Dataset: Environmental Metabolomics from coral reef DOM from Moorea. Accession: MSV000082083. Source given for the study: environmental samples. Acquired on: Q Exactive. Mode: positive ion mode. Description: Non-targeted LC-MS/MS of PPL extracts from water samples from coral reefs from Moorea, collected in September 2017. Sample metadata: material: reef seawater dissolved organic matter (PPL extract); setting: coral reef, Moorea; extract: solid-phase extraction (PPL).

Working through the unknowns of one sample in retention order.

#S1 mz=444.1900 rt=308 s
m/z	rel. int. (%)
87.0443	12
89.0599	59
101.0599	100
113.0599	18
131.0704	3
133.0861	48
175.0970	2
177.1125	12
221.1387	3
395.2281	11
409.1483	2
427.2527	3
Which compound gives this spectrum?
Formula candidates: C19H31N3O7P+ 0.43. By mass alone: 133.0861 C6H13O3+, 113.0599 C6H9O2+, 101.0599 C5H9O2+, 89.0599 C4H9O2+, 87.0443 C4H7O2+. Often a marker: 133.0861 (polyethylene glycol unit), 89.0599 (polyethylene glycol unit); isomers are possible.

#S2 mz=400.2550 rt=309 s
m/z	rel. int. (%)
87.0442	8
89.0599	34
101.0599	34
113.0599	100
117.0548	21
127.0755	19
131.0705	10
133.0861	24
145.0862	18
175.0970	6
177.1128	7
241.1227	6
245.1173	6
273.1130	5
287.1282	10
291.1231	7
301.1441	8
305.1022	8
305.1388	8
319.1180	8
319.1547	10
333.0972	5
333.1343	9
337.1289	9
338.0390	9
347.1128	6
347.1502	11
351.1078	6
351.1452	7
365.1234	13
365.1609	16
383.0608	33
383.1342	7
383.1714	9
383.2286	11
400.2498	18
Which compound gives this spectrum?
C17H38NO9+; most likely C17H34O9 as [M+NH4]+. No structure assigned. This scan alone may not settle the call.
Peak assignments: m/z 87.0442 C4H7O2+; m/z 89.0599 C4H9O2+; m/z 101.0599 C5H9O2+; m/z 113.0599 C6H9O2+; m/z 117.0548 C5H9O3+; m/z 127.0755 C7H11O2+; m/z 131.0705 C6H11O3+; m/z 133.0861 C6H13O3+; m/z 145.0862 C7H13O3+; m/z 175.0970 C8H15O4+; m/z 177.1128 C8H17O4+; m/z 383.2286 C17H35O9+ (NH3 lost)

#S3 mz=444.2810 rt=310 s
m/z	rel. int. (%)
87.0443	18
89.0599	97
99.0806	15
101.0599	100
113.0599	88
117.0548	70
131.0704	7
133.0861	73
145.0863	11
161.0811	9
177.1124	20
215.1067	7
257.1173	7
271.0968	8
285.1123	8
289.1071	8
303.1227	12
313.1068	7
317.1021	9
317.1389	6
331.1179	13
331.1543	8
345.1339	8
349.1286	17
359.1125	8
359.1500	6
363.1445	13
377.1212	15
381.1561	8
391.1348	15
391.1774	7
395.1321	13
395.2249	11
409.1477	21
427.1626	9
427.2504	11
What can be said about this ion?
Tentatively CCOC(=O)CCOCCOCCOCCOCCOCCOCCOCCO or a related isomer (C19H38O10, [M+NH4]+).
Possible structures for C19H38O10 [M+NH4]+ (probability): CCOC(=O)CCOCCOCCOCCOCCOCCOCCOCCO (22%); COCCOCCOCCOCCOCCOCCOCCOCCC(=O)OC (3%); not listed (75%)
Peak assignments: m/z 87.0443 C4H7O2+; m/z 89.0599 C4H9O2+; m/z 99.0806 C6H11O+; m/z 101.0599 C5H9O2+; m/z 113.0599 C6H9O2+; m/z 117.0548 C5H9O3+; m/z 131.0704 C6H11O3+; m/z 133.0861 C6H13O3+; m/z 145.0863 C7H13O3+; m/z 161.0811 C7H13O4+; m/z 177.1124 C8H17O4+; m/z 215.1067 C14H15O2+

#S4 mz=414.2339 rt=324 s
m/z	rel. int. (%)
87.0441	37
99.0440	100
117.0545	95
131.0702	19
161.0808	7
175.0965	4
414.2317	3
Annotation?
Tentatively COC(=O)CCOCCOCCOCCOCCOCCOCC(=O)OC or a related isomer (C17H32O10, [M+NH4]+). Class: Carboxylic acids and derivatives.
Possible structures for C17H32O10 [M+NH4]+ (probability): COC(=O)CCOCCOCCOCCOCCOCCOCCC(=O)O (22%); COC(=O)CCOCCOCCOCCOCCOCCOCC(=O)OC (10%); not listed (68%)
Peak assignments: m/z 87.0441 C4H7O2+; m/z 99.0440 C5H7O2+; m/z 117.0545 C5H9O3+; m/z 131.0702 C6H11O3+; m/z 161.0808 C7H13O4+; m/z 175.0965 C8H15O4+; m/z 414.2317 precursor

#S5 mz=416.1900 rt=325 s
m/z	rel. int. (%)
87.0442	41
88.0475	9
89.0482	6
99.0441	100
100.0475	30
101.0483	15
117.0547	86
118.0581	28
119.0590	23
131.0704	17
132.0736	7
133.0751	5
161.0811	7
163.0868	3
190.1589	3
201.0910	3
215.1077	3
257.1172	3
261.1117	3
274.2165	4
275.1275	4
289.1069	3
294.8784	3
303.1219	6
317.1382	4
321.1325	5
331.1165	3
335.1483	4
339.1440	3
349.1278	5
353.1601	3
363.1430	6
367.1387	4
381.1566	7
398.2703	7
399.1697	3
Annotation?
By mass alone: 161.0811 C7H13O4+, 131.0704 C6H11O3+, 117.0547 C5H9O3+, 99.0441 C5H7O2+, 87.0442 C4H7O2+.

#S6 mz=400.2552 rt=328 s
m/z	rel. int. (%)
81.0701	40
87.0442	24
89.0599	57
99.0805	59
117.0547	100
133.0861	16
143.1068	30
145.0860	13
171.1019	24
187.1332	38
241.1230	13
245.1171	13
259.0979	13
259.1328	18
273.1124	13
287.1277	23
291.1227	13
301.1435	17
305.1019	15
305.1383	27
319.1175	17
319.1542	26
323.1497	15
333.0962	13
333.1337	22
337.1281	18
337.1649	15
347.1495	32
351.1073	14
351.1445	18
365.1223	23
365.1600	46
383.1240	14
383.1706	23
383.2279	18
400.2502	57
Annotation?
Mass differences fit NH3 to 383.2279. By mass alone: 171.1019 C9H15O3+, 145.0860 C7H13O3+, 143.1068 C8H15O2+, 133.0861 C6H13O3+, 117.0547 C5H9O3+, 99.0805 C6H11O+, 89.0599 C4H9O2+, 87.0442 C4H7O2+, 81.0701 C6H9+. Often a marker: 133.0861 (polyethylene glycol unit), 89.0599 (polyethylene glycol unit); isomers are possible.

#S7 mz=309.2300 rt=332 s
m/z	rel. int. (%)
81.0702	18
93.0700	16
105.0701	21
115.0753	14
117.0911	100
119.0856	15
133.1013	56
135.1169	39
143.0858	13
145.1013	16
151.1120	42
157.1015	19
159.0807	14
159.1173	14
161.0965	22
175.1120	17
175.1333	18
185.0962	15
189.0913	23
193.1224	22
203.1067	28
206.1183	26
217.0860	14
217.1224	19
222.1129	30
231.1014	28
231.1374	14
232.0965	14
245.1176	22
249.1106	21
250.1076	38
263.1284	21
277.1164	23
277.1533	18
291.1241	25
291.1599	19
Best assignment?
By mass alone: 159.1173 C12H15+, 157.1015 C12H13+, 145.1013 C11H13+, 143.0858 C11H11+, 135.1169 C10H15+, 133.1013 C10H13+, 119.0856 C9H11+, 117.0911 C6H13O2+, 105.0701 C8H9+, 93.0700 C7H9+, 81.0702 C6H9+.

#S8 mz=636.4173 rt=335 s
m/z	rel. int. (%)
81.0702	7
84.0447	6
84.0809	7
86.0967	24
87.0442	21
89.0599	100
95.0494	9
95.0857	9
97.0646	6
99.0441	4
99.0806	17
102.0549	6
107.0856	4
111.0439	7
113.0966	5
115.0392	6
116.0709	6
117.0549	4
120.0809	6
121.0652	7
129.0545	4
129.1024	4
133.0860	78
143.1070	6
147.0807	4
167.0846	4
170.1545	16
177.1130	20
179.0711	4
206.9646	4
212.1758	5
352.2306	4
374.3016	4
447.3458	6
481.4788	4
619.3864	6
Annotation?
Composition C28H62NO14+; not identified further. Class: Organooxygen compounds. This scan alone may not settle the call.
Peak assignments: m/z 81.0702 C6H9+; m/z 87.0442 C4H7O2+; m/z 89.0599 C4H9O2+; m/z 95.0494 C6H7O+; m/z 95.0857 C7H11+; m/z 97.0646 C6H9O+; m/z 99.0441 C5H7O2+; m/z 99.0806 C6H11O+; m/z 111.0439 C6H7O2+; m/z 113.0966 C7H13O+; m/z 115.0392 C5H7O3+; m/z 121.0652 C8H9O+; m/z 133.0860 C6H13O3+; m/z 143.1070 C8H15O2+; m/z 147.0807 C10H11O+; m/z 170.1545 C10H20NO+; m/z 177.1130 C8H17O4+; m/z 179.0711 C10H11O3+

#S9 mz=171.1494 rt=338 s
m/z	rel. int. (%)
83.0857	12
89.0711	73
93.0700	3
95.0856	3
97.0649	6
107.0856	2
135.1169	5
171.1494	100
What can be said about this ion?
C9H19N2O+; most likely C9H18N2O as [M+H]+. No structure assigned.
Possible structures for C9H18N2O [M+H]+ (probability): 3-Cyclohexyl-1,1-dimethylurea, CN(C)C(=O)NC1CCCCC1 (14%); 1-Cyclohexyl-3-ethylurea, CCNC(=O)NC1CCCCC1 (5%); not listed (81%)
Peak assignments: m/z 83.0857 C6H11+ (C3H8N2O lost); m/z 89.0711 C3H9N2O+ (C6H10 lost); m/z 97.0649 C6H9O+ (C3H10N2 lost); m/z 171.1494 precursor

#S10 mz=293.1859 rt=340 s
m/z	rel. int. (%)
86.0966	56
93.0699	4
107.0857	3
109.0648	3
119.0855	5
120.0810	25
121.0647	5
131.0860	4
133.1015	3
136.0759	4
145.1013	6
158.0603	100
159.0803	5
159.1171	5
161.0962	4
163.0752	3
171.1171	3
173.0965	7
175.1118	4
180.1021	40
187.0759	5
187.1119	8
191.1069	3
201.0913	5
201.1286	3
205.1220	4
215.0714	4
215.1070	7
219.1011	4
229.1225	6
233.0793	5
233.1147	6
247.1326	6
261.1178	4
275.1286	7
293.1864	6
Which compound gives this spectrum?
Tentatively COC(=O)C(Cc1ccccc1)NC(=O)C(N)CC(C)C or a related isomer (C16H24N2O3, [M+H]+). Class: Carboxylic acids and derivatives.
Possible structures for C16H24N2O3 [M+H]+ (probability): COC(=O)C(Cc1ccccc1)NC(=O)C(N)CC(C)C (39%); not listed (61%)
Peak assignments: m/z 86.0966 C5H12N+; m/z 119.0855 C9H11+; m/z 120.0810 C8H10N+; m/z 121.0647 C8H9O+; m/z 145.1013 C11H13+; m/z 158.0603 C10H8NO+; m/z 159.0803 C11H11O+; m/z 159.1171 C12H15+; m/z 161.0962 C11H13O+; m/z 173.0965 C12H13O+; m/z 180.1021 C10H14NO2+; m/z 187.1119 C13H15O+; m/z 201.0913 C13H13O2+ (C3H12N2O lost); m/z 215.1070 C14H15O2+ (C2H10N2O lost); m/z 229.1225 C15H17O2+ (CH8N2O lost); m/z 247.1326 C15H19O3+ (CH6N2 lost); m/z 293.1864 precursor

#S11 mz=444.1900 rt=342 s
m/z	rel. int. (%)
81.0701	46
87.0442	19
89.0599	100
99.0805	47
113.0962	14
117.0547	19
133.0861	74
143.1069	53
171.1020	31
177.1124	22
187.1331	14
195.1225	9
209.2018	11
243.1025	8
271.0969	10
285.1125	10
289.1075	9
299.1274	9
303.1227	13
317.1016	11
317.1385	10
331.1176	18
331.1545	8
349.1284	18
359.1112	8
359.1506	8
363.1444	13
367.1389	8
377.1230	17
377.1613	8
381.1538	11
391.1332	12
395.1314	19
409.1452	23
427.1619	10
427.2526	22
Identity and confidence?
Formula candidates: C19H31N3O7P+ 0.69. If right, neutral C19H30N3O7P, [M+H]+. Under C19H31N3O7P+: assigned ions: 299.1274 C18H19O4+, 285.1125 C17H17O4+, 271.0969 C16H15O4+, 243.1025 C15H15O3+, 209.2018 C13H25N2+, 187.1331 C10H19O3+, 177.1124 C8H17O4+, 171.1020 C9H15O3+, 143.1069 C8H15O2+, 133.0861 C6H13O3+, 117.0547 C5H9O3+, 113.0962 C7H13O+, 99.0805 C6H11O+, 89.0599 C4H9O2+, 87.0442 C4H7O2+, 81.0701 C6H9+.

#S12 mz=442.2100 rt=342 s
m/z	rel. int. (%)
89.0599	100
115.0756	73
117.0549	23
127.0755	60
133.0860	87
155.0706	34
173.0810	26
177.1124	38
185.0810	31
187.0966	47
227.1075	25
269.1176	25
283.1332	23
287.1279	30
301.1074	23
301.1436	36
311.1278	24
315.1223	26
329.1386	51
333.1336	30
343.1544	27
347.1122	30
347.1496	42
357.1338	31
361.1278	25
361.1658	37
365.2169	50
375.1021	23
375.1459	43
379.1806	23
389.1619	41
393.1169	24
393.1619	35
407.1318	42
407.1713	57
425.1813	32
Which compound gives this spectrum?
Formula candidates: C21H33ClN3O5+ 0.09. By mass alone: 173.0810 C8H13O4+, 155.0706 C8H11O3+, 133.0860 C6H13O3+, 127.0755 C7H11O2+, 117.0549 C5H9O3+, 115.0756 C6H11O2+, 89.0599 C4H9O2+. Often a marker: 133.0860 (polyethylene glycol unit), 89.0599 (polyethylene glycol unit); isomers are possible.

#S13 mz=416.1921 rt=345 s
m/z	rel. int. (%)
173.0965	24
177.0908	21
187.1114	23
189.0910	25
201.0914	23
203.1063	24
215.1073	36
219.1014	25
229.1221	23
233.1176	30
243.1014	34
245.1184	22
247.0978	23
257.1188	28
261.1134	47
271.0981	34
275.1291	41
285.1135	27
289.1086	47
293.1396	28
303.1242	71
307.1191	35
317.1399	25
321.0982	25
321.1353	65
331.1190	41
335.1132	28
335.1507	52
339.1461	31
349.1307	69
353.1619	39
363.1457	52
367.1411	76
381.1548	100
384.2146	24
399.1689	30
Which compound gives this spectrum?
C19H30NO9+; most likely C19H26O9 as [M+NH4]+. No structure assigned.

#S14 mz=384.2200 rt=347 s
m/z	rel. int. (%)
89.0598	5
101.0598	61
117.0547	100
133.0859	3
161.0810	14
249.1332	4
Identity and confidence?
Formula candidates: C20H34NO4S+ 0.32. By mass alone: 161.0810 C7H13O4+, 117.0547 C5H9O3+, 101.0598 C5H9O2+.

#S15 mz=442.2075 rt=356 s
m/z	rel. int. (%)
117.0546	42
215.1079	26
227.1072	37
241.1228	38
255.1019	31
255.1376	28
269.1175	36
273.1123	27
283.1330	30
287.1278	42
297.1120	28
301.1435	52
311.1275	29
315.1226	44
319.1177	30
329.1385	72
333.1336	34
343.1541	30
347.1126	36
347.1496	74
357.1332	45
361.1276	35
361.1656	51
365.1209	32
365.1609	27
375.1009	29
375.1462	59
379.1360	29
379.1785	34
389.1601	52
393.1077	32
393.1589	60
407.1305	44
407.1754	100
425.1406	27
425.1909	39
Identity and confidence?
C21H32NO9+; most likely C21H28O9 as [M+NH4]+. No structure assigned.
Peak assignments: m/z 117.0546 C5H9O3+; m/z 215.1079 C14H15O2+; m/z 227.1072 C15H15O2+; m/z 241.1228 C16H17O2+; m/z 283.1330 C18H19O3+; m/z 297.1120 C18H17O4+; m/z 301.1435 C18H21O4+; m/z 311.1275 C19H19O4+; m/z 315.1226 C18H19O5+; m/z 329.1385 C19H21O5+; m/z 333.1336 C18H21O6+; m/z 343.1541 C20H23O5+ (CH9NO4 lost); m/z 347.1126 C18H19O7+ (C3H13NO2 lost); m/z 347.1496 C19H23O6+ (C2H9NO3 lost); m/z 357.1332 C20H21O6+ (CH11NO3 lost); m/z 361.1276 C19H21O7+ (C2H11NO2 lost); m/z 361.1656 C20H25O6+ (CH7NO3 lost); m/z 365.1609 C19H25O7+ (C2H7NO2 lost); m/z 389.1601 C21H25O7+ (2 H2O + NH3 lost)
